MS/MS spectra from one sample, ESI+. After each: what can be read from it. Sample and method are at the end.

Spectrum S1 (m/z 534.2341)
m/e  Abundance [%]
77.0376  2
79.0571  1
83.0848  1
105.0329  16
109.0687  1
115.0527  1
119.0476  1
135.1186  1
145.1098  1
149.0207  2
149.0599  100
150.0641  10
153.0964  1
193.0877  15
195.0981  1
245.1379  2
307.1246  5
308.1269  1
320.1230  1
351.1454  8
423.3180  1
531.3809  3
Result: C27H36NO10+; most likely C27H32O10 as [M+NH4]+. No structure assigned. Class: Benzene and substituted derivatives. A better scan would help confirm this. Elutes at 5.1 min.
Chance of each structure for C27H32O10 [M+NH4]+: O=C(CCCC(=O)OCCOCCOC(=O)c1ccccc1)OCCOCCOC(=O)c1ccccc1 (in silico), p=13% | CC(CC(=O)OCCOCCOC(=O)c1ccccc1)C(=O)OCCOCCOC(=O)c1ccccc1 (in silico), p=3% | other, p=84%
Fragment ions: 105.0329 = C7H5O+ | 149.0599 = C9H9O2+ | 351.1454 = C18H23O7+

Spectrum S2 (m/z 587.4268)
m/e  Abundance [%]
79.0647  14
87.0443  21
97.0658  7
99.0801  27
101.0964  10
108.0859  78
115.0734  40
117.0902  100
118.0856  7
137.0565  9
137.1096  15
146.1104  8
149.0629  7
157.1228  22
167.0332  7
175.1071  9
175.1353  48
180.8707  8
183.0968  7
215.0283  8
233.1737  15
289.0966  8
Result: By mass alone: 157.1228 C9H17O2+, 101.0964 C6H13O+, 87.0443 C4H7O2+. Elutes at 9.4 min.

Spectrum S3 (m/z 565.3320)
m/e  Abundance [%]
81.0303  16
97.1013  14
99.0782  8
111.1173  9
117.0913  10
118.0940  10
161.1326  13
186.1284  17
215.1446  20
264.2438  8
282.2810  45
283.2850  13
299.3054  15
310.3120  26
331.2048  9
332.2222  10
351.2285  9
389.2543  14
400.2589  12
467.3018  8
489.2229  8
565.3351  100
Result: By mass alone: 161.1326 C12H17+, 117.0913 C6H13O2+, 111.1173 C8H15+, 97.1013 C7H13+. Elutes at 8.9 min.

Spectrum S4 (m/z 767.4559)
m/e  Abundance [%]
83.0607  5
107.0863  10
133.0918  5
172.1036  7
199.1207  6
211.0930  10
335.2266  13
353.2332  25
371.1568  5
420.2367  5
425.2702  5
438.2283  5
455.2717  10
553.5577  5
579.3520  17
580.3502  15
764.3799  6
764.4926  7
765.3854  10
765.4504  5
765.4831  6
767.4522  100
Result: By mass alone: 107.0863 C8H11+, 83.0607 C4H7N2+. Elutes at 4.9 min.

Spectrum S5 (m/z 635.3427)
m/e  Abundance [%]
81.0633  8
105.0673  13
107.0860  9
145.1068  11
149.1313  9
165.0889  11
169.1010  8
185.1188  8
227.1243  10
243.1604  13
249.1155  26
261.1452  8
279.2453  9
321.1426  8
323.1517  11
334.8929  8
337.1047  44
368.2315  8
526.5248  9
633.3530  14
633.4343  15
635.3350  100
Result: By mass alone: 169.1010 C13H13+, 107.0860 C8H11+. Elutes at 4.8 min.

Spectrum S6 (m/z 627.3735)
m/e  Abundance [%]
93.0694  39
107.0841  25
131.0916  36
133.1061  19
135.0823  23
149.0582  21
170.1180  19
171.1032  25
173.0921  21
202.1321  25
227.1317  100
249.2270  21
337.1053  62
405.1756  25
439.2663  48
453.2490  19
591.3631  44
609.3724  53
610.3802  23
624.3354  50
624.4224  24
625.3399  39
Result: By mass alone: 173.0921 C7H13N2O3+, 170.1180 C9H16NO2+. Elutes at 4.9 min.

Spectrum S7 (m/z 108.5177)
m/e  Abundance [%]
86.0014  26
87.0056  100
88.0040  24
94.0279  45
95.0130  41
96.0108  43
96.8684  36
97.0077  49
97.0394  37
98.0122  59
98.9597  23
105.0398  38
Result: No confident match or formula. Elutes at 6.3 min.

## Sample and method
Organism or sample type: Homo sapiens
MS platform: maXis
Study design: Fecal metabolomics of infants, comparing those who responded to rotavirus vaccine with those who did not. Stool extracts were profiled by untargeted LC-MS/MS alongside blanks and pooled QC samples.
Treatment: antibiotic use: <1 week
Extract: 90% ethanol
Clinical group: rotavirus vaccine responder
Cesarean delivery: No
Material: stool
Project: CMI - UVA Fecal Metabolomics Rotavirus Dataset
Tags: CMI, GNPS, Fecal, Metabolomics
